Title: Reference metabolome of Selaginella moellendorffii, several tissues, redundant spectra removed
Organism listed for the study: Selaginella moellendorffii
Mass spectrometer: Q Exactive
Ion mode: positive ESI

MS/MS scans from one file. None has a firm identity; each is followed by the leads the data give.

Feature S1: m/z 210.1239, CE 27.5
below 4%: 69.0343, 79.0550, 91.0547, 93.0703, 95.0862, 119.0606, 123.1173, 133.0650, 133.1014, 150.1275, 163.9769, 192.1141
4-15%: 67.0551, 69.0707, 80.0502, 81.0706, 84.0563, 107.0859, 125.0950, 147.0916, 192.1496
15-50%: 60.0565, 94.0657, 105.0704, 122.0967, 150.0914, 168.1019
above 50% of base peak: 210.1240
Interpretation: Ion C10H16N3O2+, likely [M+H]+ of C10H15N3O2; structure open. Confidence 0.84.

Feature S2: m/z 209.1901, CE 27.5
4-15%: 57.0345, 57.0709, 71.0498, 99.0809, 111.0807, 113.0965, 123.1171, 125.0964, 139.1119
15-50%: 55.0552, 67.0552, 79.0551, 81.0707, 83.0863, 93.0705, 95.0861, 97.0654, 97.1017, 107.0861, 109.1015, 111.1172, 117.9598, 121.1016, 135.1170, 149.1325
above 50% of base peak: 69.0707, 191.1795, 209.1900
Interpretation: Ion C14H25O+, likely [M+H-H2O]+ of C14H26O2; structure open. Likely class: Fatty Acyls. Confidence 0.89.

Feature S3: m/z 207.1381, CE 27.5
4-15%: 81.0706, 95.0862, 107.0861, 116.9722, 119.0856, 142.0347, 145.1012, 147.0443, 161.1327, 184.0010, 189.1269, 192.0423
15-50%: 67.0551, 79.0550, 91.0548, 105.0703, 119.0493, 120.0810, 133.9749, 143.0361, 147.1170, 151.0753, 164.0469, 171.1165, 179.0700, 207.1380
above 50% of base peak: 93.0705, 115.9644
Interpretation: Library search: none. No confident formula. Mass differences fit 2 H2O to 171.1165, C4H8 to 151.0753, C2H4O2 to 147.1170. By mass alone: 147.1170 C11H15+, 145.1012 C11H13+, 119.0856 C9H11+, 107.0861 C8H11+, 105.0703 C8H9+, 95.0862 C7H11+, 93.0705 C7H9+, 91.0548 C7H7+. Commonly read as 91.0548 (benzyl or tropylium), though other structures fit.

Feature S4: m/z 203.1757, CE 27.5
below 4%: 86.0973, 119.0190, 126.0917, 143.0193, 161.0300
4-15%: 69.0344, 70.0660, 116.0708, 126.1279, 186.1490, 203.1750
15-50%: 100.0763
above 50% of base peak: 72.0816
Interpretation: Ion C10H23N2O2+, likely [M+H]+ of C10H22N2O2; structure open. Confidence 0.89.

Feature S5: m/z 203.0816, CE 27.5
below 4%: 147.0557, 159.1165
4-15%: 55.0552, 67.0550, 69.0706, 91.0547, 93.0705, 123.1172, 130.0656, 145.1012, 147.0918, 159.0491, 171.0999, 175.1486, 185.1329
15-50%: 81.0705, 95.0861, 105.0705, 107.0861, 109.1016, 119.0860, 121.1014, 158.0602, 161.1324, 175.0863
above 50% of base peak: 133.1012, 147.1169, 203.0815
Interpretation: Tentative composition C11H11N2O2+. The call may need more than this one scan.

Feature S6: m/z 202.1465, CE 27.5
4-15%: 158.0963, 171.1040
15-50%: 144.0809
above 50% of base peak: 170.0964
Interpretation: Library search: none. No confident formula. Mass differences fit CH5N to 171.1040. By mass alone: 158.0963 C11H12N+, 144.0809 C10H10N+.

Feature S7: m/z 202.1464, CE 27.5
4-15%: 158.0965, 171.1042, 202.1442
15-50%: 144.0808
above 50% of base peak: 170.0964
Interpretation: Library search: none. No confident formula. Mass differences fit CH5N to 171.1042. By mass alone: 144.0808 C10H10N+.

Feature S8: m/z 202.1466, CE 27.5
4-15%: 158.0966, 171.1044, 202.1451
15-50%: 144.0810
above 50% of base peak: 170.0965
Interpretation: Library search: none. No confident formula. Mass differences fit CH5N to 171.1044. By mass alone: 144.0810 C10H10N+.

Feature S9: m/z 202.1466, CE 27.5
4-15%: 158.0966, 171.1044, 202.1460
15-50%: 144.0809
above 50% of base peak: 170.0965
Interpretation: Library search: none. No confident formula. Mass differences fit CH5N to 171.1044. By mass alone: 144.0809 C10H10N+.

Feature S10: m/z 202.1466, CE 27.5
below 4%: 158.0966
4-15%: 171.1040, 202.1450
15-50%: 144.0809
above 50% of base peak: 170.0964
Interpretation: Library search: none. No confident formula. Mass differences fit CH5N to 171.1040. By mass alone: 144.0809 C10H10N+.

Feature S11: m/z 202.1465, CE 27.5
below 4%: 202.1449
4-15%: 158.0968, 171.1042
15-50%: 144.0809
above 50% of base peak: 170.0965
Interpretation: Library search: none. No confident formula. By mass alone: 144.0809 C10H10N+.

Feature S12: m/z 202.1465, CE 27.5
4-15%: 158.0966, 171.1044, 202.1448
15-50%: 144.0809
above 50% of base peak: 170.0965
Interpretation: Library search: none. No confident formula. Mass differences fit CH5N to 171.1044. By mass alone: 144.0809 C10H10N+.

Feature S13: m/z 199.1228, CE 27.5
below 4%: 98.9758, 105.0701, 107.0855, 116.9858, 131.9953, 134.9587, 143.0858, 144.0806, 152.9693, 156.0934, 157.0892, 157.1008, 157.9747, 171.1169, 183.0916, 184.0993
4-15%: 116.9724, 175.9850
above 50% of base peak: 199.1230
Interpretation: Tentative composition C13H15N2+. The call may need more than this one scan.

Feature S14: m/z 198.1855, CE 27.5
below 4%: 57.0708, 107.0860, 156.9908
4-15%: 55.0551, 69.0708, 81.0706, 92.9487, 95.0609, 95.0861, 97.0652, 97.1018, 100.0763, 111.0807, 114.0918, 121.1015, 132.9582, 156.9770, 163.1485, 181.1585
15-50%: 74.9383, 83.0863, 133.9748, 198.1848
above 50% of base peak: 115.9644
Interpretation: Ion formula C12H24NO+; adduct and structure open. Some main peaks are unassigned, so the spectrum may be mixed.

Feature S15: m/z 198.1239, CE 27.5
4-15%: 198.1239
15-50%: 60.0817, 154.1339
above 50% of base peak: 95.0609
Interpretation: [M+H]+ of C9H15N3O2, probably Hercynine, C[N+](C)(C)C(Cc1cnc[nH]1)C(=O)[O-]. Likely class: Carboxylic acids and derivatives. Confidence 0.71.
Possible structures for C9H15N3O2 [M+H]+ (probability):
Hercynine, C[N+](C)(C)C(Cc1cnc[nH]1)C(=O)[O-]: 0.71
none of these: 0.29

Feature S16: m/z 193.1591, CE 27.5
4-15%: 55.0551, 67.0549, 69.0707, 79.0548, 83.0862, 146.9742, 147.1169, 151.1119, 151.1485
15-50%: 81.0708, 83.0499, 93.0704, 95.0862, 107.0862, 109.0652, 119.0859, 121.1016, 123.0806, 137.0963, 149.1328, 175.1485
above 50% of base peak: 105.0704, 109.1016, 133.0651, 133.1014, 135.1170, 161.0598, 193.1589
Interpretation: Ion formula C13H21O+; adduct and structure open. Confidence 1.00.

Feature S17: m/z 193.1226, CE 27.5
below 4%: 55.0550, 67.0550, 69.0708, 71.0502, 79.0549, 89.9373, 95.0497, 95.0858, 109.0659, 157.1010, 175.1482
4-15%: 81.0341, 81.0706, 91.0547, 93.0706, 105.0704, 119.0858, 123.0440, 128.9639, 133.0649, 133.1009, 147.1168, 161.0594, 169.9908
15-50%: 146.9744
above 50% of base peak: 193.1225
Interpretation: Fragment formulas: 147.1168 C11H15+, 133.1009 C10H13+, 123.0440 C7H7O2+, 105.0704 C8H9+, 93.0706 C7H9+, 81.0341 C5H5O+. Ion formula C12H17O2+; adduct and structure open. Confidence 0.99.
Possible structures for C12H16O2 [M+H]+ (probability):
10-ethylidene-3-oxatricyclo[6.2.1.02,7]undecan-4-one, CC=C1CC2CC1C1OC(=O)CCC21: 0.07
Senkyunolide A, CCCCC1OC(=O)C2=C1CCC=C2: 0.05
none of these: 0.88

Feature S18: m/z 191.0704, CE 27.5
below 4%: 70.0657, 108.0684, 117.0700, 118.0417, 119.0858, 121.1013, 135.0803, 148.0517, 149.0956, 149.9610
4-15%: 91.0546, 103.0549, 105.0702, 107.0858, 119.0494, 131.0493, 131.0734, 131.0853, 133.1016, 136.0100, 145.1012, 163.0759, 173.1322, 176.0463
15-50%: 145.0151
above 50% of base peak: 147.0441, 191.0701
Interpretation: Main product ions: 147.0441 C9H7O2+, 119.0494 C8H7O+. Ion C11H11O3+, likely [M+H]+ of C11H10O3; structure open. Confidence 0.72.

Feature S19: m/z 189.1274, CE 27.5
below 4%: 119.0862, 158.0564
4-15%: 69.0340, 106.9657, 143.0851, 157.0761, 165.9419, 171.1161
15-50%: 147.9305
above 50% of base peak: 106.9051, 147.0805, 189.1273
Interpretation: Tentative composition C13H17O+.
